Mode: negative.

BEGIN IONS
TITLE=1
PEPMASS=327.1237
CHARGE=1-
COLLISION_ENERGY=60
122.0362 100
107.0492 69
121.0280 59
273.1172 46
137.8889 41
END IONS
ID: Composition C19H19O5-; not identified further. Retention time: 4.3 min.

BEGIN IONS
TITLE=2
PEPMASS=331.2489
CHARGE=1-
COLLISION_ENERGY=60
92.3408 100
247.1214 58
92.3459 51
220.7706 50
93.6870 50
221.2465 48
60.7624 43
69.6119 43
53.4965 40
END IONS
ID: Ion formula probably C18H35O5-. Some main peaks are unassigned, so the spectrum may be mixed. Retention time: 4.3 min.

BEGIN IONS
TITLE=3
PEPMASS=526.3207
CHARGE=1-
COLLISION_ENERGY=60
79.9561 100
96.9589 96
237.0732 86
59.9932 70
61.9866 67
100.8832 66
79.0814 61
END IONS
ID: Ion formula probably C28H48NO6S-. This scan alone may not settle the call. Retention time: 4.4 min.

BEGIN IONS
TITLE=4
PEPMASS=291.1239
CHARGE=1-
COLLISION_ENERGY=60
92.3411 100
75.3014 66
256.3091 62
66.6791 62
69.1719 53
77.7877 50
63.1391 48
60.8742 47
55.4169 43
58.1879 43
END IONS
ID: Ion formula probably C16H19O5-. This scan alone may not settle the call. Some main peaks are unassigned, so the spectrum may be mixed. Retention time: 4.3 min.

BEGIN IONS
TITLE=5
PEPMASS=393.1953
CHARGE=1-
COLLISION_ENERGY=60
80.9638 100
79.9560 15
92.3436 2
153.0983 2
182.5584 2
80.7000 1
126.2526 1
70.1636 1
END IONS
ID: Ion formula probably C18H33O7S-. This scan alone may not settle the call. Retention time: 4.2 min.

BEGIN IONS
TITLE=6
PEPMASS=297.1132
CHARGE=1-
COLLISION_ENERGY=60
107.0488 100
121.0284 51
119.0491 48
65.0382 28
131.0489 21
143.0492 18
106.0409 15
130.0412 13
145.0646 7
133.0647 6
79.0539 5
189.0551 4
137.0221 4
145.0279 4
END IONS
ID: [M-H]- of C18H18O4; best candidate, uncertain: Enterolactone, O=C1OCC(Cc2cccc(O)c2)C1Cc1cccc(O)c1. Retention time: 4.2 min.

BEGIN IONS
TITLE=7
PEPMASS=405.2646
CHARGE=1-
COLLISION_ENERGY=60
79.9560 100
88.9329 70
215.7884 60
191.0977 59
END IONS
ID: Ion formula probably C24H37O5-. Some main peaks are unassigned, so the spectrum may be mixed. Retention time: 4.3 min.

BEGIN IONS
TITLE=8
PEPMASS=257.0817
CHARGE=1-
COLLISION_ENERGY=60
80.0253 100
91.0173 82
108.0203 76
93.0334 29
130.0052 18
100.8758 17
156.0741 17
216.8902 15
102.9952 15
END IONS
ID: Ion formula probably C15H13O4-. Retention time: 4.5 min.

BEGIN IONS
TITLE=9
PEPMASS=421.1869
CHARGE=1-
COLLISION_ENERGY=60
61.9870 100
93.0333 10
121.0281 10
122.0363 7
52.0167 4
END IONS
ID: Ion formula probably C22H29O8-. This scan alone may not settle the call. Some main peaks are unassigned, so the spectrum may be mixed. Retention time: 4.2 min.

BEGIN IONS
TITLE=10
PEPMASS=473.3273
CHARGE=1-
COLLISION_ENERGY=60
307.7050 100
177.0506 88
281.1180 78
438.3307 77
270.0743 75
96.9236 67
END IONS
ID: Ion formula probably C29H45O5-. Some main peaks are unassigned, so the spectrum may be mixed. Retention time: 4.3 min.

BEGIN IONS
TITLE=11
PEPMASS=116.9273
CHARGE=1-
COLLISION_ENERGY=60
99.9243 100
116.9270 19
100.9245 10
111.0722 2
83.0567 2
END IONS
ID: Likely inorganic or metal-containing ion. Retention time: 4.1 min.

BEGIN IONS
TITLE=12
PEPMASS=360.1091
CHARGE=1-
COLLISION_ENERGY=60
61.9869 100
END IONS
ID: Ion formula probably C18H18NO7-. This scan alone may not settle the call. Retention time: 4.2 min.

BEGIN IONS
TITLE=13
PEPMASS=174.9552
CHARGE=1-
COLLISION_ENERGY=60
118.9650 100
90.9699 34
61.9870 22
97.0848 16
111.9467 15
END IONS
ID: Likely inorganic or metal-containing ion. Retention time: 4.4 min.

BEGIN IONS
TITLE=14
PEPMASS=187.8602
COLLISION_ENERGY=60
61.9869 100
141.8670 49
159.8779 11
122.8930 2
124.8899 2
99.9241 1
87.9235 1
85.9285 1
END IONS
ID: Likely inorganic or metal-containing ion. Retention time: 4.2 min.

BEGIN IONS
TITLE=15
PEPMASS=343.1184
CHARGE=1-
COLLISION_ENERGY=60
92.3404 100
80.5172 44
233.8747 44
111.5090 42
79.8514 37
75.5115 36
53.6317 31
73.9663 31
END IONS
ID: Ion formula probably C19H19O6-. This scan alone may not settle the call. Some main peaks are unassigned, so the spectrum may be mixed. Retention time: 4.2 min.

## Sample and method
Source: Rattus norvegicus
Instrument: Thermo Q Exactive Orbitrap
Time: 2 weeks
Material: feces
Treatment: normal saline (CCl4 model control)
Health: CCl4-induced liver fibrosis
Sample: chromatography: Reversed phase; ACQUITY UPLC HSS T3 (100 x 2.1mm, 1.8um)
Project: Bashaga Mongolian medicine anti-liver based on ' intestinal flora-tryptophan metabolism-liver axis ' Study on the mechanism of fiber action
